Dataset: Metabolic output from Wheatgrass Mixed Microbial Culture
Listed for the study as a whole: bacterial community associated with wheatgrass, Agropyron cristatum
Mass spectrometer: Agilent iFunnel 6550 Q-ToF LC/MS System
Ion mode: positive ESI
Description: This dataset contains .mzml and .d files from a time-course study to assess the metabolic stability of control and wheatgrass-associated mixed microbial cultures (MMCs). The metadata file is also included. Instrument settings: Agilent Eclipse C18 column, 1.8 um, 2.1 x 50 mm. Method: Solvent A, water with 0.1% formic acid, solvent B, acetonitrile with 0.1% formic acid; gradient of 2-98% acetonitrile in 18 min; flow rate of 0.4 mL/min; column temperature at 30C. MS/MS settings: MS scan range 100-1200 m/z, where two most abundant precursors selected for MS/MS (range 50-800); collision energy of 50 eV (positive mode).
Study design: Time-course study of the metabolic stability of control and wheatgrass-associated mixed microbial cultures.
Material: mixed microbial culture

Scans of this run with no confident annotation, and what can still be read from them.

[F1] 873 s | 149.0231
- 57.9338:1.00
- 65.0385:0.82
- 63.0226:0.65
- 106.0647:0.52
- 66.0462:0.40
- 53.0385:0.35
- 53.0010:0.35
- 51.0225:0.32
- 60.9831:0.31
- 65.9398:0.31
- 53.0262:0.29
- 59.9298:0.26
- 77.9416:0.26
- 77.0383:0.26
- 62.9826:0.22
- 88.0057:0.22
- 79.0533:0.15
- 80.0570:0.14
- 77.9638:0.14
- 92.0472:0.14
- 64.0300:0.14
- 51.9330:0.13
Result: Ion formula probably C8H5O3+. Much of the strong signal is not assigned to this ion.

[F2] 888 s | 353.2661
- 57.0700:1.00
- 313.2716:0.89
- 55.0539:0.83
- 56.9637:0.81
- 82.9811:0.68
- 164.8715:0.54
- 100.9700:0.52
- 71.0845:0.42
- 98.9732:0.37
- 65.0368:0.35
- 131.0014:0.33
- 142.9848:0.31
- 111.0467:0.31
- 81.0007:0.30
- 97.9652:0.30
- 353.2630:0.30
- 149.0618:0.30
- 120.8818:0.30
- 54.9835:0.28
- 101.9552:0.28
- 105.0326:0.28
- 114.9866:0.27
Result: By mass alone: 57.0700 C4H9+, 55.0539 C4H7+. No confident formula. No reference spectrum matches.

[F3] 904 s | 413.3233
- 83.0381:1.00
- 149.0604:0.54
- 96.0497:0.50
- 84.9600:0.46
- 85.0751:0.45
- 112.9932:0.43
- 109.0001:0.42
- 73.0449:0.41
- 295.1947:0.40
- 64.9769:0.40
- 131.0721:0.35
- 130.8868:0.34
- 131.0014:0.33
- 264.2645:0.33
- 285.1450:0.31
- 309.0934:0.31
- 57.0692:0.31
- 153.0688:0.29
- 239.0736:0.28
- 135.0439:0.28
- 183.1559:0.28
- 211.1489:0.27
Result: By mass alone: 57.0692 C4H9+. No confident formula. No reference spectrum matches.

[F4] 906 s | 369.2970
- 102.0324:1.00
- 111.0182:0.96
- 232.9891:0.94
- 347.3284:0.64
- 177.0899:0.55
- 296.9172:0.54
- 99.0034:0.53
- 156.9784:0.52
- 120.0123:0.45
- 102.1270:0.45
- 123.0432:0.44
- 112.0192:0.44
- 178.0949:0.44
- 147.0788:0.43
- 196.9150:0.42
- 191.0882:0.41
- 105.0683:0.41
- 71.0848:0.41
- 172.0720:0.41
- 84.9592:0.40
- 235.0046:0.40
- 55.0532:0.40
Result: By mass alone: 111.0182 C4H3N2O2+, 102.1270 C6H16N+, 71.0848 C5H11+. No confident formula. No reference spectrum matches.

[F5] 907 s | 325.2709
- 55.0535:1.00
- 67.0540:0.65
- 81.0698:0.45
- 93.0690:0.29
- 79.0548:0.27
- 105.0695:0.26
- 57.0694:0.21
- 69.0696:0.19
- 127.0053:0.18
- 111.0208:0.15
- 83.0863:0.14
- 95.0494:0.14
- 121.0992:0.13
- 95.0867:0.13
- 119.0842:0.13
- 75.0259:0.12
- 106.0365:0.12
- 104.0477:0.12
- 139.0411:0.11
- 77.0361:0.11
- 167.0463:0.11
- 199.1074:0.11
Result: By mass alone: 105.0695 C8H9+, 95.0494 C6H7O+, 93.0690 C7H9+, 81.0698 C6H9+, 79.0548 C6H7+, 69.0696 C5H9+, 67.0540 C5H7+, 57.0694 C4H9+, 55.0535 C4H7+. No confident formula. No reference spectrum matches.

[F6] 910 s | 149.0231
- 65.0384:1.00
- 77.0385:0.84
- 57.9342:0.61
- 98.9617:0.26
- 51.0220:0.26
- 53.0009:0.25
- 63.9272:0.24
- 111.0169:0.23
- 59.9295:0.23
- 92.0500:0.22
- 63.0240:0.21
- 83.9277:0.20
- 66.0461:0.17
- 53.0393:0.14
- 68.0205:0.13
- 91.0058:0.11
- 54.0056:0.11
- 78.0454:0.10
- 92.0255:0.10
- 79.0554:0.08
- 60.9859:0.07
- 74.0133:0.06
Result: The ion is C8H5O3+.

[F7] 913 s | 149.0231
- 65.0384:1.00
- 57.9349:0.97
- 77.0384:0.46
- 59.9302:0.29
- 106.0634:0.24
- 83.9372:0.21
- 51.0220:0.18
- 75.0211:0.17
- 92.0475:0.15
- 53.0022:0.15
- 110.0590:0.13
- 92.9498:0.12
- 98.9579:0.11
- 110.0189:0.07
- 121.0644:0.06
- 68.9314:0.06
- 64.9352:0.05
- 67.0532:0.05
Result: The ion is C8H5O3+. Much of the strong signal is not assigned to this ion.

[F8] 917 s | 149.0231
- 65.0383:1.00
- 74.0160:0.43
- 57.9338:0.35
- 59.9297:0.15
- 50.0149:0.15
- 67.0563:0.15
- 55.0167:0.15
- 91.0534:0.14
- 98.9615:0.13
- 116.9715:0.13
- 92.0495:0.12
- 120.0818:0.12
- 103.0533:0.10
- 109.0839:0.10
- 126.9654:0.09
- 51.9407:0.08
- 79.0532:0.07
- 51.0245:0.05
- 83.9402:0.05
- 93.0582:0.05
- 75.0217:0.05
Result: No confident formula. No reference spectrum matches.

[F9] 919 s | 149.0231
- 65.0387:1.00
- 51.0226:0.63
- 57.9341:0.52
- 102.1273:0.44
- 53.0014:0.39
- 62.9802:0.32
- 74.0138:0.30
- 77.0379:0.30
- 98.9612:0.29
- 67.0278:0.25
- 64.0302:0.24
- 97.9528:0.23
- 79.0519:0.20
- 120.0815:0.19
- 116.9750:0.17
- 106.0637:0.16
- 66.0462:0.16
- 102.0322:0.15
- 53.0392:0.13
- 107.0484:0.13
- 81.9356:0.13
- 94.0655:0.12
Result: By mass alone: 77.0379 C6H5+, 53.0392 C4H5+, 51.0226 C4H3+. No confident formula. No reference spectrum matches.

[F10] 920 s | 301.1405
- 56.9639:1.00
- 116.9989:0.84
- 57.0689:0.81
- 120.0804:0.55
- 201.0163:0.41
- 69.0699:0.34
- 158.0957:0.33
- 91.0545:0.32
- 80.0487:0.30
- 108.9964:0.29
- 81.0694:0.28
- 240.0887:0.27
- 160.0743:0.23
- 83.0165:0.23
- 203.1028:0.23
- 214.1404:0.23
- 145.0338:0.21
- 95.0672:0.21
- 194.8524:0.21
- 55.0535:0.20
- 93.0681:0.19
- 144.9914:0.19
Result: By mass alone: 158.0957 C11H12N+, 120.0804 C8H10N+, 91.0545 C7H7+, 81.0694 C6H9+, 80.0487 C5H6N+, 69.0699 C5H9+, 55.0535 C4H7+. Often a marker: 120.0804 (phenylalanine immonium), 91.0545 (benzyl or tropylium); isomers are possible. No confident formula. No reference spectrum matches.

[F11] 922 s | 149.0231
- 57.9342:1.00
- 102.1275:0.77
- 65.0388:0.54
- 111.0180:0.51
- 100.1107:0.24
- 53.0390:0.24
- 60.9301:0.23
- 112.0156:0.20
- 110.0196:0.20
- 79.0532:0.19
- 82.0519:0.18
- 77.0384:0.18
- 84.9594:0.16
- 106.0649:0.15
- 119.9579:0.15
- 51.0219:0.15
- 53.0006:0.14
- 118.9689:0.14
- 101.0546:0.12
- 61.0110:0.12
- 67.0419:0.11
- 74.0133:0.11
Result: Ion formula probably C8H5O3+. Much of the strong signal is not assigned to this ion.

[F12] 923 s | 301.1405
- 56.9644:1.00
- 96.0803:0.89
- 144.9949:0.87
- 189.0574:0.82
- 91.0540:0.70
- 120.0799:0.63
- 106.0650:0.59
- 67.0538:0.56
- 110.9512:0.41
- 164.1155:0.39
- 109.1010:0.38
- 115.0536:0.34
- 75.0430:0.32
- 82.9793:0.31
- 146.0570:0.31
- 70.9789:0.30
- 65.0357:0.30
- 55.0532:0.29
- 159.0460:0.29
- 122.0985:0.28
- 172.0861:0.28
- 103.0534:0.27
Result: By mass alone: 172.0861 C10H10N3+, 120.0799 C8H10N+, 115.0536 C9H7+, 109.1010 C8H13+, 106.0650 C7H8N+, 103.0534 C8H7+, 96.0803 C6H10N+, 91.0540 C7H7+, 67.0538 C5H7+. Often a marker: 120.0799 (phenylalanine immonium), 91.0540 (benzyl or tropylium); isomers are possible. No confident formula. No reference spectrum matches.

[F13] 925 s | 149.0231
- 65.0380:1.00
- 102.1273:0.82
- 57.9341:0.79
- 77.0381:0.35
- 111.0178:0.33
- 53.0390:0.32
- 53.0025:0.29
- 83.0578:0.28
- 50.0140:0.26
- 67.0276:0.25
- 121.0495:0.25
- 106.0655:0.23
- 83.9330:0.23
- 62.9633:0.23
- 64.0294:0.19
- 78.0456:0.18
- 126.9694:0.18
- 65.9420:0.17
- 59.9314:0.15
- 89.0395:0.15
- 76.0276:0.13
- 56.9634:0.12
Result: The ion is C8H5O3+. Much of the strong signal is not assigned to this ion.

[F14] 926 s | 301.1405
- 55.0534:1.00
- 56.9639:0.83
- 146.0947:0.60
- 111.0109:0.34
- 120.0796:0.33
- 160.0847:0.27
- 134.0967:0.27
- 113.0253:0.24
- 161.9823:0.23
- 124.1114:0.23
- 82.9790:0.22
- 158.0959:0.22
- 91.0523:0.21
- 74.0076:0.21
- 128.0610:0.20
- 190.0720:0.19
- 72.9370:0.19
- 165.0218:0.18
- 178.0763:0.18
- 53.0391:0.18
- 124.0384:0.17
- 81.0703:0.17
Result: By mass alone: 158.0959 C11H12N+, 134.0967 C9H12N+, 124.1114 C8H14N+, 81.0703 C6H9+, 55.0534 C4H7+, 53.0391 C4H5+. No confident formula. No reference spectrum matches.

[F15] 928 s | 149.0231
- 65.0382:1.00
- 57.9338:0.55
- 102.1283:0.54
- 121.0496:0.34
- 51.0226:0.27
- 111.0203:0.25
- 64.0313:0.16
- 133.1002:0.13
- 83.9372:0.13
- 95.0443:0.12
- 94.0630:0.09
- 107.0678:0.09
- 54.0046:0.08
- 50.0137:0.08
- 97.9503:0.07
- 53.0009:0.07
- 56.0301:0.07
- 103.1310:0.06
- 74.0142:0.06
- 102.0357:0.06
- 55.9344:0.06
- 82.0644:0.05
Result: The ion is C8H5O3+. Much of the strong signal is not assigned to this ion.

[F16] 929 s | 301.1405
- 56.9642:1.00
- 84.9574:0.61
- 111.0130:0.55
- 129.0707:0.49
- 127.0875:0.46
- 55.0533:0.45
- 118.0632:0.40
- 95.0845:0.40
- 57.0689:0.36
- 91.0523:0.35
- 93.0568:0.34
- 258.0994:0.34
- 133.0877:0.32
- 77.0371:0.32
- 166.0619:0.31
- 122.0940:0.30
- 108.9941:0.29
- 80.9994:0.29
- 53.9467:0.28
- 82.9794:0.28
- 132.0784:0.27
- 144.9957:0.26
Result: No confident formula. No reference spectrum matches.

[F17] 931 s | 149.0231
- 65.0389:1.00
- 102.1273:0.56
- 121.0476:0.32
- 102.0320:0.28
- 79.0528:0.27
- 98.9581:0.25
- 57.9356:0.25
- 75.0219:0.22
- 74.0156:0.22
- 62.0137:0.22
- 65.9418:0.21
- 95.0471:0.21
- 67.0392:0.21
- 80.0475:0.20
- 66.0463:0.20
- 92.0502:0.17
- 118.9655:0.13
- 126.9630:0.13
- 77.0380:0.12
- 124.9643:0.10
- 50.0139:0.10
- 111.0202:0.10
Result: The ion is C8H5O3+. Much of the strong signal is not assigned to this ion.

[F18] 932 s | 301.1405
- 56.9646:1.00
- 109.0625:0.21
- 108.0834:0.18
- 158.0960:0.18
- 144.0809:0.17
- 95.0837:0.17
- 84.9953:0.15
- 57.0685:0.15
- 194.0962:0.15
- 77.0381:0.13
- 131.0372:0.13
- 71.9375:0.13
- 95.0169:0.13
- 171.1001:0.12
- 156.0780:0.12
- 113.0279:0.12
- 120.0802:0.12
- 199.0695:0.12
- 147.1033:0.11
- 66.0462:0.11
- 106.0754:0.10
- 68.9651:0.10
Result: By mass alone: 158.0960 C11H12N+, 120.0802 C8H10N+, 77.0381 C6H5+. No confident formula. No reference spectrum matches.

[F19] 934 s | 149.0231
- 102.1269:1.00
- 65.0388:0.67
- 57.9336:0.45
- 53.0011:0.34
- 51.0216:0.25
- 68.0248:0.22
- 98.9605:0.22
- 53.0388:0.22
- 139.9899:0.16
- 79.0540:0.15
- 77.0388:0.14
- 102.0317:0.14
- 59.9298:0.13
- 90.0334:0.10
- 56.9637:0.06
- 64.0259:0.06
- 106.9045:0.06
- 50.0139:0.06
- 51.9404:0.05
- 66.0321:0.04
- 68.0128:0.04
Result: The ion is C8H5O3+. A better scan would help confirm this. Much of the strong signal is not assigned to this ion.

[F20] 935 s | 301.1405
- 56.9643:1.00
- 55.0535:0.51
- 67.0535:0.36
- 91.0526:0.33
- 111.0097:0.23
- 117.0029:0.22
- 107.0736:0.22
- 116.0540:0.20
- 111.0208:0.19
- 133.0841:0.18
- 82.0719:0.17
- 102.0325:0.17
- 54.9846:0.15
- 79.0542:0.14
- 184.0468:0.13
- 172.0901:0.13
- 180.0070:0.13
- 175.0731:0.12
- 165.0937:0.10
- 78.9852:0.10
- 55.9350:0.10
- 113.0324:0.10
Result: Ion formula probably C16H22NaO4+. Much of the strong signal is not assigned to this ion.

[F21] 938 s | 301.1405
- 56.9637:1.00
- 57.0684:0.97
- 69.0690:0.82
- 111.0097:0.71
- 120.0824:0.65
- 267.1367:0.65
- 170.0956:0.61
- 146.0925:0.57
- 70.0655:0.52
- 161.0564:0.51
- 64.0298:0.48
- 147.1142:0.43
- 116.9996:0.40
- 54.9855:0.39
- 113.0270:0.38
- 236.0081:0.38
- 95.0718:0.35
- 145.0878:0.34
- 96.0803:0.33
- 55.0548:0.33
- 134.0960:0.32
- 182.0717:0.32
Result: By mass alone: 170.0956 C12H12N+, 134.0960 C9H12N+, 96.0803 C6H10N+, 70.0655 C4H8N+, 55.0548 C4H7+. Often a marker: 70.0655 (proline immonium); isomers are possible. No confident formula. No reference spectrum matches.

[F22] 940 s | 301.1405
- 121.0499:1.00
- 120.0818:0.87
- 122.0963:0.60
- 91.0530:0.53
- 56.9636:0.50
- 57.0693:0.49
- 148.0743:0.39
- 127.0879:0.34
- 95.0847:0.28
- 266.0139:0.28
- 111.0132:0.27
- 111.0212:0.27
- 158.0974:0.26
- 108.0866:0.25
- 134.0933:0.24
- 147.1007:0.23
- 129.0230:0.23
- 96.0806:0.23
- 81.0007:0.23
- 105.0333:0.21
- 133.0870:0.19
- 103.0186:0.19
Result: By mass alone: 122.0963 C8H12N+, 96.0806 C6H10N+, 95.0847 C7H11+, 57.0693 C4H9+. No confident formula. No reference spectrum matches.
